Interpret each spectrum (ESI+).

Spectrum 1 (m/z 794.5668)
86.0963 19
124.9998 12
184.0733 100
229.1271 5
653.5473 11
Losses from the precursor: C2H8NO4P to 653.5473. Fragments: 184.0733 C5H15NO4P+, 124.9998 C2H6O4P+, 86.0963 C5H12N+. Tentative composition C45H81NO8P+. CE 30.

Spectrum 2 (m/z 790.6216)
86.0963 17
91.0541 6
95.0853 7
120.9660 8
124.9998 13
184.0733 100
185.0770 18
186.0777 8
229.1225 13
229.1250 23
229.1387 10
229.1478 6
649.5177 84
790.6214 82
Low-mass fragments fit 95.0853 C7H11+, 91.0541 C7H7+, 86.0963 C5H12N+. No formula scored well. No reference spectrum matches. CE 30.

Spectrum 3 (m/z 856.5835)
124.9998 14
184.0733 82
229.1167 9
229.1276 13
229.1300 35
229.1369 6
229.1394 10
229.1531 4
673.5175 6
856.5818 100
Peaks explained: 184.0733 C5H15NO4P+, 124.9998 C2H6O4P+. Tentatively the lipid PC 42:9 (C50H82NO8P, [M+H]+). CE 30.

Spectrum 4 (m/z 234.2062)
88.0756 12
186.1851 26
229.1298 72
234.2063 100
Fragments: 186.1851 C11H24NO+, 88.0756 C4H10NO+. Tentative composition C12H28NO3+. CE 30.

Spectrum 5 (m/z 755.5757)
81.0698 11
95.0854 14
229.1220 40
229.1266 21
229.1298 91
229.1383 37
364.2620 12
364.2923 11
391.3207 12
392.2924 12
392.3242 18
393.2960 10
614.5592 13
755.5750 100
Low-mass fragments fit 95.0854 C7H11+, 81.0698 C6H9+. No formula scored well. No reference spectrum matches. CE 30.

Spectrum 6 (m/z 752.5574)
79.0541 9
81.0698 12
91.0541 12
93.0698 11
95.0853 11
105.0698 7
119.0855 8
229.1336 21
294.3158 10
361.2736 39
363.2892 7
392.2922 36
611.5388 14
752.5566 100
Losses from the precursor: C2H8NO4P to 611.5388. Fragment formulas: 392.2922 C20H43NO4P+, 361.2736 C23H37O3+. C43H79NO7P+; most likely C43H78NO7P as [M+H]+. No structure assigned. Class: Glycerophospholipids. CE 30.

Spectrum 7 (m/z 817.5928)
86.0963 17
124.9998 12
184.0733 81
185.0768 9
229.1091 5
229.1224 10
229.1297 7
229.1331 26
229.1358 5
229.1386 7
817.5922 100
Tentative composition C48H83NO7P+. Class: Glycerophospholipids. What was isolated is the M+1 isotope of that ion. CE 30.

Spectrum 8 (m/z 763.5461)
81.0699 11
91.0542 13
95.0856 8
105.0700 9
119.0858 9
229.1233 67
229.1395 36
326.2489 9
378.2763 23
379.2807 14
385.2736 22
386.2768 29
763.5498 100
The ion is C44H77NO7P+. What was isolated is the M+1 isotope of that ion. CE 30.

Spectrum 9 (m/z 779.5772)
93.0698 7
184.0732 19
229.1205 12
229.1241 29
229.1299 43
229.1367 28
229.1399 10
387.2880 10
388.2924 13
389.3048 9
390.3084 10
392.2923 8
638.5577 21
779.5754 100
Losses from the precursor: C2H8NO4P to 638.5577. The ion is C45H81NO7P+. Class: Glycerophospholipids. What was isolated is the M+1 isotope of that ion. CE 30.

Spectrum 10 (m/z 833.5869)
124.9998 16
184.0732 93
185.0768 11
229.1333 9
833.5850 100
Lipid PC 40:7 (C48H82NO8P, [M+H]+); chains and positions are not fixed. What was isolated is the M+1 isotope of that ion. CE 30.

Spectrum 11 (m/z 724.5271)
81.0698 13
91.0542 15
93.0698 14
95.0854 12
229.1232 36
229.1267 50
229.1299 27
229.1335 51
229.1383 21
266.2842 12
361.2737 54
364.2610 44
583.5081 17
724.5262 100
Losses from the precursor: C2H8NO4P to 583.5081. Peaks explained: 583.5081 C39H67O3+, 364.2610 C18H39NO4P+, 361.2737 C23H37O3+, 93.0698 C7H9+, 91.0542 C7H7+, 81.0698 C6H9+. C41H75NO7P+; most likely C41H74NO7P as [M+H]+. No structure assigned. CE 30.

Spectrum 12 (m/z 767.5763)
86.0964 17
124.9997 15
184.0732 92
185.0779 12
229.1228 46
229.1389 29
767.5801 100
Tentative composition C44H81NO7P+. What was isolated is the M+1 isotope of that ion. CE 30.

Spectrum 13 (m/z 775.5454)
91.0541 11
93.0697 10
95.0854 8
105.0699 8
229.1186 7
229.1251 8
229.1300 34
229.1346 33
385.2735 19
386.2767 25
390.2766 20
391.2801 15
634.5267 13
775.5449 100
Losses from the precursor: C2H8NO4P to 634.5267. Likely the lipid PE O-40:8 (C45H76NO7P, [M+H]+). What was isolated is the M+1 isotope of that ion. CE 30.

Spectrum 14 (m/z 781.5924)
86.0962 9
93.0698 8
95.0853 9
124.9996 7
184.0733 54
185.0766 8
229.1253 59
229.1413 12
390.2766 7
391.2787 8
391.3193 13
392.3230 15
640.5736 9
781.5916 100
Losses from the precursor: C2H8NO4P to 640.5736. The ion is C45H83NO7P+. What was isolated is the M+1 isotope of that ion. CE 30.

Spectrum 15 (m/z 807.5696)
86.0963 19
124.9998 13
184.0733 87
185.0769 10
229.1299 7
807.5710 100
Likely the lipid PC 38:6 (C46H80NO8P, [M+H]+). What was isolated is the M+1 isotope of that ion. CE 30.

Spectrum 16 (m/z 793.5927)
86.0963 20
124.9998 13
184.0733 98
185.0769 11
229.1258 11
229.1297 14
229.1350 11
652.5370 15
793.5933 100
Likely the lipid PC O-38:6 (C46H82NO7P, [M+H]+). What was isolated is the M+1 isotope of that ion. CE 30.

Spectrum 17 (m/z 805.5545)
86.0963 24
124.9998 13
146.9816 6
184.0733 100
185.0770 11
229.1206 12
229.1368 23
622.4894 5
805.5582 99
Likely the lipid PC 38:7 (C46H78NO8P, [M+H]+). What was isolated is the M+1 isotope of that ion. CE 30.

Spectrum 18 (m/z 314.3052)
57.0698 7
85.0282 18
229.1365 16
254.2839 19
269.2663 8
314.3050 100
Losses from the precursor: C2H4O2 to 254.2839. Assigned ions: 254.2839 C17H36N+, 85.0282 C4H5O2+, 57.0698 C4H9+. C19H40NO2+; most likely C19H39NO2 as [M+H]+. No structure assigned. CE 30.
Chance of each structure for C19H39NO2 [M+H]+: 3-(hexadecylamino)propanoic acid, CCCCCCCCCCCCCCCCNCCC(=O)O 0.28; 3-(14-methylpentadecylamino)propanoic acid, CC(C)CCCCCCCCCCCCCNCCC(=O)O 0.05; other 0.67

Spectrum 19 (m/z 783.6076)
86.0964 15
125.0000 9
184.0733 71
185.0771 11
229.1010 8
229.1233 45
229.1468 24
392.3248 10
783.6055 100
Tentative composition C45H85NO7P+. CE 30.

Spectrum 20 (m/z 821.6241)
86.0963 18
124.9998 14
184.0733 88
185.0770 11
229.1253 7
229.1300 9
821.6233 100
Likely the lipid PC O-40:6 (C48H86NO7P, [M+H]+). What was isolated is the M+1 isotope of that ion. CE 30.

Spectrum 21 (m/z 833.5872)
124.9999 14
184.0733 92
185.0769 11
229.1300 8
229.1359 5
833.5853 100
Lipid PC 40:7 (C48H82NO8P, [M+H]+); chains and positions are not fixed. What was isolated is the M+1 isotope of that ion. CE 30.

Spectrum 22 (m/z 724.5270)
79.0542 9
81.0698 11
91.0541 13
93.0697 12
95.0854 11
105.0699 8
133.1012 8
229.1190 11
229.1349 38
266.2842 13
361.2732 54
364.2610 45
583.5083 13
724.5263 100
Losses from the precursor: C2H8NO4P to 583.5083. Main product ions: 364.2610 C18H39NO4P+, 361.2732 C23H37O3+. Tentatively the lipid PE O-36:5 (C41H74NO7P, [M+H]+). CE 30.

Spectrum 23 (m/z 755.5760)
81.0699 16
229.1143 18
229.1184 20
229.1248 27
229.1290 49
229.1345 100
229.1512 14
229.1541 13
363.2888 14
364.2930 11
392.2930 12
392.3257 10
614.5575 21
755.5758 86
Losses from the precursor: C2H8NO4P to 614.5575. Low-mass fragments fit 81.0699 C6H9+. No formula scored well. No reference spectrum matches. CE 30.

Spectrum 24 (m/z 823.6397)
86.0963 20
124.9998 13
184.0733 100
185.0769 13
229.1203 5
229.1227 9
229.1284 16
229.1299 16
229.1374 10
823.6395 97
Likely the lipid PC O-40:5 (C48H88NO7P, [M+H]+). What was isolated is the M+1 isotope of that ion. CE 30.

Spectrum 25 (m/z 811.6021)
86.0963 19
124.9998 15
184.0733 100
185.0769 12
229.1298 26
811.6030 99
Likely the lipid PC 38:4 (C46H84NO8P, [M+H]+). What was isolated is the M+1 isotope of that ion. CE 30.

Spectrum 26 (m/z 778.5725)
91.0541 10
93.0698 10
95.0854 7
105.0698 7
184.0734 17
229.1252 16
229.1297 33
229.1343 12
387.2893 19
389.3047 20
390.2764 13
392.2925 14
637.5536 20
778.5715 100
Losses from the precursor: C2H8NO4P to 637.5536. Fragments: 389.3047 C25H41O3+, 387.2893 C25H39O3+. Tentative composition C45H81NO7P+. CE 30.

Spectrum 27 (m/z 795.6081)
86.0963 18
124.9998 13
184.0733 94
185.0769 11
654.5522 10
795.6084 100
Likely the lipid PC O-38:5 (C46H84NO7P, [M+H]+). What was isolated is the M+1 isotope of that ion. CE 30.

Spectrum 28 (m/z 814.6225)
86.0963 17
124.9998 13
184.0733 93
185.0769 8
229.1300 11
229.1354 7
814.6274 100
Likely the lipid PC 38:3 (C46H86NO8P, [M+H]+). What was isolated is the M+2 isotope of that ion. CE 30.

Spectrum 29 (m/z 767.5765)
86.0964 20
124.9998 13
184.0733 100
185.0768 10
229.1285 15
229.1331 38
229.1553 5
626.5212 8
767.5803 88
Tentative composition C44H81NO7P+. What was isolated is the M+1 isotope of that ion. CE 30.
